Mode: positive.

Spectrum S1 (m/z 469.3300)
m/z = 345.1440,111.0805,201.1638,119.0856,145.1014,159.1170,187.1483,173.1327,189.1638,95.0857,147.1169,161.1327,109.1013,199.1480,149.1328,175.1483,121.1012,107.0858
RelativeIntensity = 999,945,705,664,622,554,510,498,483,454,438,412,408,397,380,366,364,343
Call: The ion is C30H45O4+. Observed at 3.3 min.
Annotated peaks: 201.1638: C15H21+ | 199.1480: C15H19+ | 189.1638: C14H21+ | 187.1483: C14H19+ | 175.1483: C13H19+ | 173.1327: C13H17+ | 161.1327: C12H17+ | 159.1170: C12H15+ | 149.1328: C11H17+ | 147.1169: C11H15+ | 145.1014: C11H13+ | 121.1012: C9H13+ | 119.0856: C9H11+ | 111.0805: C7H11O+ | 109.1013: C8H13+ | 107.0858: C8H11+ | 95.0857: C7H11+

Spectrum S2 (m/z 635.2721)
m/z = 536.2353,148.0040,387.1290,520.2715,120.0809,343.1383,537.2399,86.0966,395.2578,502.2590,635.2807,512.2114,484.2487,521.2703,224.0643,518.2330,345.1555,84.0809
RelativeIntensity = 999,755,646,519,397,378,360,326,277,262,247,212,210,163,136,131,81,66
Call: Small ions: 120.0809 C8H10N+, 86.0966 C5H12N+, 84.0809 C5H10N+. Commonly read as 120.0809 (phenylalanine immonium), 86.0966 (leucine or isoleucine immonium), though other structures fit. No formula scored well. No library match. Observed at 3.3 min.

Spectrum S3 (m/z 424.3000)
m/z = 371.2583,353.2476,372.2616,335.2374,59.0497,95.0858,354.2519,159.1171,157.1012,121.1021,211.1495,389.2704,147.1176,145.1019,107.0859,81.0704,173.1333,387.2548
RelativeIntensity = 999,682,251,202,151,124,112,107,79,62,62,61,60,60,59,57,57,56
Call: Small ions: 173.1333 C13H17+, 159.1171 C12H15+, 157.1012 C12H13+, 147.1176 C11H15+, 145.1019 C11H13+, 121.1021 C9H13+, 107.0859 C8H11+, 95.0858 C7H11+, 81.0704 C6H9+, 59.0497 C3H7O+. No formula scored well. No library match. Observed at 3.7 min.

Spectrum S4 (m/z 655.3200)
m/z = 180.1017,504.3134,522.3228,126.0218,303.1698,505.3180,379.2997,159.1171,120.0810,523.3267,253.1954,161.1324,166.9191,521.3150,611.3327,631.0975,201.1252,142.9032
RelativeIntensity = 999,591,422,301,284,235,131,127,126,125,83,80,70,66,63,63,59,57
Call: Small ions: 161.1324 C12H17+, 159.1171 C12H15+, 120.0810 C8H10N+. No formula scored well. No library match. Observed at 3.7 min.

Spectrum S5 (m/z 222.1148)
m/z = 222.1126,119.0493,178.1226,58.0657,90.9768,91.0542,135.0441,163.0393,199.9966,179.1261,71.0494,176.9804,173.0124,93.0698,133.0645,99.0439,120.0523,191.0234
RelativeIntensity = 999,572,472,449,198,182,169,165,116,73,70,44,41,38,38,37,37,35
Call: Small ions: 58.0657 C3H8N+. No formula scored well. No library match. Observed at 3.0 min.

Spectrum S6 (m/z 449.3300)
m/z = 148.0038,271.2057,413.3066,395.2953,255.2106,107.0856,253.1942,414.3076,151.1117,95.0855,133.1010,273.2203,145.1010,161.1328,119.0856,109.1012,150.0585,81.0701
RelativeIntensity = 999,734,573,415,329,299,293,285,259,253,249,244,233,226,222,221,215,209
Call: Small ions: 161.1328 C12H17+, 145.1010 C11H13+, 133.1010 C10H13+, 119.0856 C9H11+, 109.1012 C8H13+, 107.0856 C8H11+, 95.0855 C7H11+, 81.0701 C6H9+. No formula scored well. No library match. Observed at 3.6 min.

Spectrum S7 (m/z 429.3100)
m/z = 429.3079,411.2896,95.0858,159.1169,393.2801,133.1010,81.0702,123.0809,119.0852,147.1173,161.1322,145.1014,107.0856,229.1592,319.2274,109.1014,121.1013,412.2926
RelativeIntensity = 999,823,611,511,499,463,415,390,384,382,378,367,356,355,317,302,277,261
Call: Small ions: 161.1322 C12H17+, 159.1169 C12H15+, 147.1173 C11H15+, 145.1014 C11H13+, 133.1010 C10H13+, 121.1013 C9H13+, 119.0852 C9H11+, 109.1014 C8H13+, 107.0856 C8H11+, 95.0858 C7H11+, 81.0702 C6H9+. No formula scored well. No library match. Observed at 3.7 min.

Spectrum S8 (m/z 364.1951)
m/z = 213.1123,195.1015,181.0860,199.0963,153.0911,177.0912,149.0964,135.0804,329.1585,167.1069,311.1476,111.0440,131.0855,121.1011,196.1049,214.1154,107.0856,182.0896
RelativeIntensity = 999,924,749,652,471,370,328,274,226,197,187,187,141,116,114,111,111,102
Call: Likely formula C16H26O8 ([M+NH4]+, ion C16H30NO8+). Observed at 2.8 min.
Annotated peaks: 329.1585: C16H25O7+ (loss of H2O + NH3) | 311.1476: C16H23O6+ (loss of 2 H2O + NH3) | 213.1123: C11H17O4+ | 199.0963: C10H15O4+ | 195.1015: C11H15O3+ | 181.0860: C10H13O3+ | 177.0912: C11H13O2+ | 167.1069: C10H15O2+ | 153.0911: C9H13O2+ | 149.0964: C10H13O+ | 135.0804: C9H11O+ | 131.0855: C10H11+ | 121.1011: C9H13+ | 111.0440: C6H7O2+ | 107.0856: C8H11+

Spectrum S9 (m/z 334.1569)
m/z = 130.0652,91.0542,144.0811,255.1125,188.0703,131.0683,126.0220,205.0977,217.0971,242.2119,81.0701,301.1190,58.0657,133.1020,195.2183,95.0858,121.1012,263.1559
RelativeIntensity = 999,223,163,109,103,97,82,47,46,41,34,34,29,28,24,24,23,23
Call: [M+H]+ of C20H19N3O2; best candidate, uncertain: O=C(O)C(Cc1c[nH]c2ccccc12)NCc1c[nH]c2ccccc12. Observed at 3.0 min.
Annotated peaks: 255.1125: C15H15N2O2+ (loss of C5H5N) | 217.0971: C12H13N2O2+ | 205.0977: C11H13N2O2+ | 188.0703: C11H10NO2+ | 144.0811: C10H10N+ | 130.0652: C9H8N+ | 91.0542: C7H7+
Chance of each structure for C20H19N3O2 [M+H]+: 0.63 O=C(O)C(Cc1c[nH]c2ccccc12)NCc1c[nH]c2ccccc12 | 0.37 not listed

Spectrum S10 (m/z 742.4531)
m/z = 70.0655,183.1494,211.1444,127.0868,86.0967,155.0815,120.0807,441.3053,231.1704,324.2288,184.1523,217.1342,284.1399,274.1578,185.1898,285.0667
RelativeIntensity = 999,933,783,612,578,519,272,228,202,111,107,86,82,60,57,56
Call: Likely formula C38H59N7O8 ([M+H]+, ion C38H60N7O8+). This scan alone may not settle the call. Observed at 3.4 min.
Annotated peaks: 324.2288: C17H30N3O3+ | 284.1399: C16H18N3O2+ | 274.1578: C20H20N+ | 231.1704: C11H23N2O3+ | 217.1342: C13H17N2O+ | 211.1444: C11H19N2O2+ | 185.1898: C12H25O+ | 183.1494: C10H19N2O+ | 155.0815: C7H11N2O2+ | 127.0868: C6H11N2O+ | 120.0807: C8H10N+ | 86.0967: C5H12N+ | 70.0655: C4H8N+
Chance of each structure for C38H59N7O8 [M+H]+: 0.39 CCC(C)C(NC(=O)C(NC(=O)C1CCCN1C(=O)C(Cc1ccccc1)NC(=O)C1CCCN1C(=O)CN)C(C)CC)C(=O)NC(C(=O)O)C(C)C | 0.10 CCC(C)C(NC(=O)C1CCCN1C(=O)C(Cc1ccccc1)NC(=O)C1CCCN1C(=O)CN)C(=O)NC(CC(C)C)C(=O)NC(C(=O)O)C(C)C | 0.51 not listed

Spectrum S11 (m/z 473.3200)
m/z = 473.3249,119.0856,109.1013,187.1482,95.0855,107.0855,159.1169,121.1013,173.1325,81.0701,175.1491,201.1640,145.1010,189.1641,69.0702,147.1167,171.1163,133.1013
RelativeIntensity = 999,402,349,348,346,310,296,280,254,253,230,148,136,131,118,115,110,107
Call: Small ions: 173.1325 C13H17+, 159.1169 C12H15+, 147.1167 C11H15+, 145.1010 C11H13+, 133.1013 C10H13+, 121.1013 C9H13+, 119.0856 C9H11+, 109.1013 C8H13+, 107.0855 C8H11+, 95.0855 C7H11+, 81.0701 C6H9+, 69.0702 C5H9+. Candidate ion formulas, none certain: C28H45N2O2S+ 0.15. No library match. Observed at 3.5 min.

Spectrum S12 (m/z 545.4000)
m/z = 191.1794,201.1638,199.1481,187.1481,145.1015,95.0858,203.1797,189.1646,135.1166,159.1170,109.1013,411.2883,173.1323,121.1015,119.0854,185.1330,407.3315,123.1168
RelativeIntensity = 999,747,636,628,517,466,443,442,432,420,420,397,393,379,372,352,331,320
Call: Small ions: 173.1323 C13H17+, 159.1170 C12H15+, 145.1015 C11H13+, 135.1166 C10H15+, 123.1168 C9H15+, 121.1015 C9H13+, 119.0854 C9H11+, 109.1013 C8H13+, 95.0858 C7H11+. Candidate ion formulas, none certain: C37H53O3+ 0.45. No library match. Observed at 4.0 min.

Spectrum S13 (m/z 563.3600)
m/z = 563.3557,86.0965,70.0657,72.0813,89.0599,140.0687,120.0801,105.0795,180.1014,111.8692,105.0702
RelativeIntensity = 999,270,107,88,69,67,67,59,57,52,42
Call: Small ions: 105.0702 C8H9+, 89.0599 C4H9O2+, 86.0965 C5H12N+, 72.0813 C4H10N+, 70.0657 C4H8N+. Commonly read as 89.0599 (polyethylene glycol unit), 86.0965 (leucine or isoleucine immonium), 70.0657 (proline immonium), though other structures fit. No formula scored well. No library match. Observed at 2.9 min.

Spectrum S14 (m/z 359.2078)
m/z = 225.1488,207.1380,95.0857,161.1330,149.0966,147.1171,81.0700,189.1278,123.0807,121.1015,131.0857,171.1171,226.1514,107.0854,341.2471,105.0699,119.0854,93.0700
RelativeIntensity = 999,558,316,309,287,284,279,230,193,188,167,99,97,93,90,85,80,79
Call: Tentative composition C18H31O7+. Observed at 3.4 min.
Annotated peaks: 225.1488: C13H21O3+ | 207.1380: C13H19O2+ | 189.1278: C13H17O+ | 171.1171: C13H15+ | 161.1330: C12H17+ | 149.0966: C10H13O+ | 147.1171: C11H15+ | 131.0857: C10H11+ | 123.0807: C8H11O+ | 121.1015: C9H13+ | 119.0854: C9H11+ | 107.0854: C8H11+ | 105.0699: C8H9+ | 95.0857: C7H11+ | 93.0700: C7H9+ | 81.0700: C6H9+

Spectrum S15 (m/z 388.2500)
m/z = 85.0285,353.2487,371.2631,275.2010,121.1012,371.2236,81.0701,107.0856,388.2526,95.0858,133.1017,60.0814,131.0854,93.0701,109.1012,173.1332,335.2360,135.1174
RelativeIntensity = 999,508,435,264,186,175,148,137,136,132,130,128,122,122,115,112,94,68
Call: Losses from the precursor: NH3 to 371.2236. Small ions: 173.1332 C13H17+, 135.1174 C10H15+, 133.1017 C10H13+, 131.0854 C10H11+, 121.1012 C9H13+, 109.1012 C8H13+, 107.0856 C8H11+, 95.0858 C7H11+, 93.0701 C7H9+, 85.0285 C4H5O2+, 81.0701 C6H9+, 60.0814 C3H10N+. Commonly read as 85.0285 (the acylcarnitine marker), though other structures fit. No formula scored well. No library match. Observed at 4.1 min.

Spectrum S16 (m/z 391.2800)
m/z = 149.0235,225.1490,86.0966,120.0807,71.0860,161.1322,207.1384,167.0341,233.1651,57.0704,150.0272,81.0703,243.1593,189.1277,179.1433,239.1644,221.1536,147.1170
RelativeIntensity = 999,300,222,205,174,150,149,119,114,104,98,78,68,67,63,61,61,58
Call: Small ions: 161.1322 C12H17+, 147.1170 C11H15+, 120.0807 C8H10N+, 86.0966 C5H12N+, 81.0703 C6H9+, 71.0860 C5H11+, 57.0704 C4H9+. Commonly read as 120.0807 (phenylalanine immonium), 86.0966 (leucine or isoleucine immonium), though other structures fit. No formula scored well. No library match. Observed at 2.9 min.

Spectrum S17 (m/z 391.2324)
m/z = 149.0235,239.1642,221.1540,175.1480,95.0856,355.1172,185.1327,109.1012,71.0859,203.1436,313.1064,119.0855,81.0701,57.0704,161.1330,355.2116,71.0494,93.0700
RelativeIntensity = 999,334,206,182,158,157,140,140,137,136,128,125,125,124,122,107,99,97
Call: Likely formula C19H34O8 ([M+H]+, ion C19H35O8+). Observed at 3.0 min.
Annotated peaks: 355.2116: C19H31O6+ (loss of 2 H2O) | 239.1642: C14H23O3+ | 203.1436: C14H19O+ | 185.1327: C14H17+ | 175.1480: C13H19+ | 161.1330: C12H17+ | 149.0235: C8H5O3+ | 119.0855: C9H11+ | 109.1012: C8H13+ | 95.0856: C7H11+ | 93.0700: C7H9+ | 81.0701: C6H9+ | 71.0859: C5H11+ | 71.0494: C4H7O+ | 57.0704: C4H9+

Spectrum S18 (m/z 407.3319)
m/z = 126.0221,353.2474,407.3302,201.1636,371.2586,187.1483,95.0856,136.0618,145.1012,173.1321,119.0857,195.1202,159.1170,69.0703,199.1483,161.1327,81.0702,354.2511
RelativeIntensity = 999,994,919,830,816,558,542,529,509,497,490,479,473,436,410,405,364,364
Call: Small ions: 173.1321 C13H17+, 161.1327 C12H17+, 159.1170 C12H15+, 145.1012 C11H13+, 119.0857 C9H11+, 95.0856 C7H11+, 81.0702 C6H9+, 69.0703 C5H9+. No formula scored well. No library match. Observed at 3.9 min.

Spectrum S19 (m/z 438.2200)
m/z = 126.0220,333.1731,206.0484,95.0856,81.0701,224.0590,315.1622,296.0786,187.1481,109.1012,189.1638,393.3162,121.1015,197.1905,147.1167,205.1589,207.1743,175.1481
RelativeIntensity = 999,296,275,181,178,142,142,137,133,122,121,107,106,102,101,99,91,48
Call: Small ions: 147.1167 C11H15+, 121.1015 C9H13+, 109.1012 C8H13+, 95.0856 C7H11+, 81.0701 C6H9+. Candidate ion formulas, none certain: C25H32N3O2S+ 0.25. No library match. Observed at 4.1 min.

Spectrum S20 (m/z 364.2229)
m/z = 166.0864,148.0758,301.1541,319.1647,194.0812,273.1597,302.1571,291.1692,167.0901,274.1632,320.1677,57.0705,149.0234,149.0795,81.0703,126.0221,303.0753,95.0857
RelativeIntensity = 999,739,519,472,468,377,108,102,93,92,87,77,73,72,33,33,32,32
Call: Losses from the precursor: C2H7N to 319.1647, C3H9NO2 to 273.1597. Small ions: 57.0705 C4H9+. Candidate ion formulas, none certain: C19H30N3O4+ 0.31. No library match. Observed at 3.0 min.

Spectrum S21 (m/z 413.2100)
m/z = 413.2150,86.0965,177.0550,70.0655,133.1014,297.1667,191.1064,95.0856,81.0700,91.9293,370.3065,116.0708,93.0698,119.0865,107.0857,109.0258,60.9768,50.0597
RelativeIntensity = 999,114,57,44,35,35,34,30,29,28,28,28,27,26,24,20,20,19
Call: Small ions: 133.1014 C10H13+, 119.0865 C9H11+, 116.0708 C5H10NO2+, 107.0857 C8H11+, 95.0856 C7H11+, 93.0698 C7H9+, 86.0965 C5H12N+, 81.0700 C6H9+, 70.0655 C4H8N+. Commonly read as 86.0965 (leucine or isoleucine immonium), 70.0655 (proline immonium), though other structures fit. No formula scored well. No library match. Observed at 3.0 min.

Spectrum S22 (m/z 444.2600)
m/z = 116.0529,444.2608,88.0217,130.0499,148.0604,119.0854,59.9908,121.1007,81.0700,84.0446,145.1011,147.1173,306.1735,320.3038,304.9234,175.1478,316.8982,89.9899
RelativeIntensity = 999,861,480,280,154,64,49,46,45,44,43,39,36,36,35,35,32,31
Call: Small ions: 130.0499 C5H8NO3+, 119.0854 C9H11+. No formula scored well. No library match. Observed at 4.0 min.

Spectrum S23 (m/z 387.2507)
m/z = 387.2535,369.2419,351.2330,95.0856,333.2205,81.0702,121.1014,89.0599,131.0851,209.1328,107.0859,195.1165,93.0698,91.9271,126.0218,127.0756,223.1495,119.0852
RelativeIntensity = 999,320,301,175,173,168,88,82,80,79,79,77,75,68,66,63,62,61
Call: Tentative composition C24H35O4+. Observed at 3.9 min.
Annotated peaks: 387.2535: C24H35O4+ (precursor) | 369.2419: C24H33O3+ (loss of H2O) | 351.2330: C24H31O2+ (loss of 2 H2O) | 333.2205: C24H29O+ (loss of 3 H2O) | 223.1495: C17H19+ | 209.1328: C16H17+ | 195.1165: C15H15+ | 131.0851: C10H11+ | 127.0756: C7H11O2+ | 121.1014: C9H13+ | 119.0852: C9H11+ | 107.0859: C8H11+ | 95.0856: C7H11+ | 93.0698: C7H9+ | 81.0702: C6H9+

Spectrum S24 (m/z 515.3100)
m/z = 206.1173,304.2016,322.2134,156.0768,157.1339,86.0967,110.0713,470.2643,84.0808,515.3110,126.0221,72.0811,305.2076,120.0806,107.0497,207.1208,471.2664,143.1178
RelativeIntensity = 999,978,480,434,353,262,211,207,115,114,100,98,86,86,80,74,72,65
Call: Small ions: 120.0806 C8H10N+, 107.0497 C7H7O+, 86.0967 C5H12N+, 84.0808 C5H10N+, 72.0811 C4H10N+. Commonly read as 86.0967 (leucine or isoleucine immonium), though other structures fit. No formula scored well. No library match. Observed at 2.7 min.

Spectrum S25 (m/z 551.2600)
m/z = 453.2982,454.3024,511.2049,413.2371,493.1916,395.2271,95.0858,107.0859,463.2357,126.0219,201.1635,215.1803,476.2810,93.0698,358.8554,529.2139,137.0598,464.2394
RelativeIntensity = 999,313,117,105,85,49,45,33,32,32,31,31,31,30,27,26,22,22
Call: Tentative composition C27H44NaO8S+. Observed at 4.3 min.
Annotated peaks: 453.2982: C27H42NaO4+ (loss of H2O4S) | 413.2371: C22H37O5S+ | 395.2271: C22H35O4S+ | 95.0858: C7H11+

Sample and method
Sample origin: Mus musculus
Instrument: Q Exactive
Preparation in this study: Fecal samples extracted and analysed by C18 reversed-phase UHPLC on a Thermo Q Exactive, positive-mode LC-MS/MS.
Treatment: control (no sleep disruption)
Material: feces
Medium: high-fat diet
Time: day 4 of sleep disruption
Strain: C57BL/6N
Method: C18 RP UHPLC, Q Exactive, positive mode
Latitude and longitude as deposited: 42.06 N, 87.67 W
Dataset: ONR MouseStudy
